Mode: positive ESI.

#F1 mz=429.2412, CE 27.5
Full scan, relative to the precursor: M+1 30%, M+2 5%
intense, above 20% of base peak: 80.949, 83.086 [C6H11+], 129.055 [C6H9O3+], 164.921, 165.091 [C10H13O2+], 224.877, 371.164 [C20H28KO4+]
moderate, 5-20%: 57.071 [C4H9+], 71.086 [C5H11+], 96.965, 101.060 [C5H9O2+], 111.045 [C6H7O2+], 147.066 [C6H11O4+], 149.097 [C10H13O+], 163.112 [C11H15O+], 201.113 [C10H17O4+], 205.123 [C13H17O2+], 317.138
-> [M+K]+ of C24H38O4; best candidate, uncertain: 9'-Carboxy-alpha-chromanol, Cc1c(C)c2c(c(C)c1O)CCC(C)(CCCC(C)CCCC(C)C(=O)O)O2. Retention time: 7.9 min.
Candidates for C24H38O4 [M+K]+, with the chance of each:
9'-Carboxy-alpha-chromanol, Cc1c(C)c2c(c(C)c1O)CCC(C)(CCCC(C)CCCC(C)C(=O)O)O2: 60%
not listed: 40%

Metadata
Species: Homo sapiens
MS platform: Thermo Q Exactive Orbitrap
Extract: acetonitrile phase (polar lipids)
Material: adipose tissue
Clinical group: healthy
This injection: sample source: Abdominal WAT; extraction phase: ACN
Project: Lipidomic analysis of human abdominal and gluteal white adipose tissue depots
